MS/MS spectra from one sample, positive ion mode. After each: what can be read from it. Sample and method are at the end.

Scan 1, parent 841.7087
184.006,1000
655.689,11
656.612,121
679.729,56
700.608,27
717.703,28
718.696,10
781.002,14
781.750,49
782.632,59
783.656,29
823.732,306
Tentatively the lipid SM 44:2;O2 (C49H97N2O6P, [M+H]+). A better scan would help confirm this. tR 3495 s.
Peak assignments: 679.729: C46H95O2+

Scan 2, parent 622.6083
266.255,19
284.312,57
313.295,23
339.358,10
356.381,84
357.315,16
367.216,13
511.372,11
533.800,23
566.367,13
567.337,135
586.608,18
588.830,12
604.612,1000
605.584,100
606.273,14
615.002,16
Ion formula probably C40H80NO3+. A better scan would help confirm this. tR 3502 s.

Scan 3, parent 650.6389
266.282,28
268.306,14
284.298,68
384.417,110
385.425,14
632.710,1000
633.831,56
Composition C42H84NO3+; not identified further. A better scan would help confirm this. tR 3503 s.

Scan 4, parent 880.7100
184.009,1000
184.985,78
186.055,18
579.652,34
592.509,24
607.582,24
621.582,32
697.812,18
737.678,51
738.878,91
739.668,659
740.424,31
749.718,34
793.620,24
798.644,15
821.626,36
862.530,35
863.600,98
Ion formula probably C52H99NO7P+. A better scan would help confirm this. tR 3520 s.

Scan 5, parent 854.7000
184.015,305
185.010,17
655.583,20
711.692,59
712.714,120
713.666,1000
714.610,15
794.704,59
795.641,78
Ion formula probably C47H98N3NaO6P+. This ion alone may not settle the call. tR 3524 s.

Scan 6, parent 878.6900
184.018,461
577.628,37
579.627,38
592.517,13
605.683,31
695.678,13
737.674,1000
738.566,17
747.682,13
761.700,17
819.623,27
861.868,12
Ion formula probably C52H97NO7P+. A better scan would help confirm this. tR 3535 s.
Peak assignments: 737.674: C50H89O3+

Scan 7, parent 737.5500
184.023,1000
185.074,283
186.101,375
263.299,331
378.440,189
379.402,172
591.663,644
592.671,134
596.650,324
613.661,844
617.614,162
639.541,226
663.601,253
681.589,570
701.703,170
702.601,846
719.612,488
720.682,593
Ion formula probably C42H78N2O6P+. A better scan would help confirm this. Much of the strong signal is not assigned to this ion. tR 3538 s.

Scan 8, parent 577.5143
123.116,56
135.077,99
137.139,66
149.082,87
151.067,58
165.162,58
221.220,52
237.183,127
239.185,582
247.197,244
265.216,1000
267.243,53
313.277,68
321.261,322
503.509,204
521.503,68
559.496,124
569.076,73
Composition C37H69O4+; not identified further. A better scan would help confirm this. tR 3545 s.

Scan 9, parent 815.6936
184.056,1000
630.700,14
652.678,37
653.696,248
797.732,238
Ion formula probably C47H96N2O6P+. Much of the strong signal is not assigned to this ion. tR 3548 s.

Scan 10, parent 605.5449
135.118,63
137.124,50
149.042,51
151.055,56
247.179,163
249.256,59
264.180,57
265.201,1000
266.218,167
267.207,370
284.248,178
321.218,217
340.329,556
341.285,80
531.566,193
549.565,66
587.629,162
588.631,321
Ion formula probably C39H73O4+. tR 3553 s.

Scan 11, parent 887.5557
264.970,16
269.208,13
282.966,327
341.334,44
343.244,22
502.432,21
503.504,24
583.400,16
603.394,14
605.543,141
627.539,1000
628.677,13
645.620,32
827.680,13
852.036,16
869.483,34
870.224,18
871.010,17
C45H85NaO13P+; most likely C45H85O13P as [M+Na]+. No structure assigned. A better scan would help confirm this. tR 3560 s.
Peak assignments: 627.539: C36H77NaO4P+ | 605.543: C37H74NaO4+

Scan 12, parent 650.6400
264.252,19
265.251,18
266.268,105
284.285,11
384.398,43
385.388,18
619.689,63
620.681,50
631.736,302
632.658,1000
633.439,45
Composition C42H84NO3+; not identified further. A better scan would help confirm this. Much of the strong signal is not assigned to this ion. tR 3565 s.

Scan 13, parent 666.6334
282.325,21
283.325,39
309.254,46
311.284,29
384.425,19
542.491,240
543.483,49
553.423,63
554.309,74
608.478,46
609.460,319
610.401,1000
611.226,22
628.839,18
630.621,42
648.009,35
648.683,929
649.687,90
Ion formula probably C42H84NO4+. A better scan would help confirm this. Much of the strong signal is not assigned to this ion. tR 3571 s.

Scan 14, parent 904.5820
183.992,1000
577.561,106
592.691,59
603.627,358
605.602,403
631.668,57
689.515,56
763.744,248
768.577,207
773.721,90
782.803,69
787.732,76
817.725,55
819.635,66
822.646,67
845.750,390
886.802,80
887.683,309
Ion formula probably C47H87NO13P+. A better scan would help confirm this. tR 3573 s.

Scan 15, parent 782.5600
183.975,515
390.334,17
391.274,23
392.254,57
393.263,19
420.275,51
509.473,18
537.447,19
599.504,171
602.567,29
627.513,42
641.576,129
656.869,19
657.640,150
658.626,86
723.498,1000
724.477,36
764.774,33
Ion formula probably C42H82NNaO8P+. tR 3575 s.

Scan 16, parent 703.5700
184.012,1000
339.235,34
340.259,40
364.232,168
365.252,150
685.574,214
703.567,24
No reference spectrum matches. Ranked ion formulas (unconfirmed): C39H80N2O6P+ (score 0.18, explains 76%). tR 3582 s.

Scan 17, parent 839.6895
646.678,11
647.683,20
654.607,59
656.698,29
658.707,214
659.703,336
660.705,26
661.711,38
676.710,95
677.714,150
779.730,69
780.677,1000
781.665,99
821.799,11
Ion formula probably C47H97N2NaO6P+. A better scan would help confirm this. tR 3589 s.
Peak assignments: 677.714: C46H93O2+ | 659.703: C46H91O+

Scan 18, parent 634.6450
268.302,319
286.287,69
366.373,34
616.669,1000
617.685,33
Composition C42H84NO2+; not identified further. A better scan would help confirm this. Much of the strong signal is not assigned to this ion. tR 3594 s.

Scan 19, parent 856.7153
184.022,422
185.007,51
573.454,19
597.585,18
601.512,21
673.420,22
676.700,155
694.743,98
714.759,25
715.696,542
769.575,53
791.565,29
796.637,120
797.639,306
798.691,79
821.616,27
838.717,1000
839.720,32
Ion formula probably C50H98NO9+. A better scan would help confirm this. tR 3595 s.

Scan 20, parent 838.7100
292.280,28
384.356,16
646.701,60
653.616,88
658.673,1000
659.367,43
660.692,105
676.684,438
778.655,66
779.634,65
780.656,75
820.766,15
Ion formula probably C50H96NO8+. A better scan would help confirm this. tR 3596 s.

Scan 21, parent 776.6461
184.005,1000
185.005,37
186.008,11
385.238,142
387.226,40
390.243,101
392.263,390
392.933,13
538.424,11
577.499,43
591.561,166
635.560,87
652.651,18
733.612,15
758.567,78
Ion formula probably C44H91NO7P+. A better scan would help confirm this. tR 3599 s.

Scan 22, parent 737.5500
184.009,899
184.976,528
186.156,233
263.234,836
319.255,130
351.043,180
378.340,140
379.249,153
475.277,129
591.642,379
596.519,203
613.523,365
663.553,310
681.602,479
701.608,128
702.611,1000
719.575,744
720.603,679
Ion formula probably C42H78N2O6P+. A better scan would help confirm this. tR 3604 s.

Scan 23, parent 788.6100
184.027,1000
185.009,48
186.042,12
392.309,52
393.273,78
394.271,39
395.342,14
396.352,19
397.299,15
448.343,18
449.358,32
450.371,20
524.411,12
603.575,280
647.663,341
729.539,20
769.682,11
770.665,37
Ion formula probably C44H87NO8P+. A better scan would help confirm this. tR 3606 s.
Peak assignments: 393.273: C20H42O5P+ | 184.027: C8H9O3P+•

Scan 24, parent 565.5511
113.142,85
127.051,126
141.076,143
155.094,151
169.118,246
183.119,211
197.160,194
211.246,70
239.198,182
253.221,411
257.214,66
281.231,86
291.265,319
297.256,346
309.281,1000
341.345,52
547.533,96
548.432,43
Ion formula probably C37H73O3+. This ion alone may not settle the call. tR 3609 s.

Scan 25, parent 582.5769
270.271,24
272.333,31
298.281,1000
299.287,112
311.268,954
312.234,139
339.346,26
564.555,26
Composition C37H76NO3+; not identified further. A better scan would help confirm this. tR 3612 s.

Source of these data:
Species: Homo sapiens
Instrument: LTQ Orbitrap Velos
Preparation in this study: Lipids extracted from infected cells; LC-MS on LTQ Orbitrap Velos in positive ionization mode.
Sample: strain: 2B4; method: lipidomics, positive ionization, LTQ Orbitrap Velos; dose: MOI 5; time: 24 h post-infection; material: cells; treatment: icSARS-CoV delta ORF6 mutant infection
Data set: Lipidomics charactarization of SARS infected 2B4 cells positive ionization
Tags: proteomics
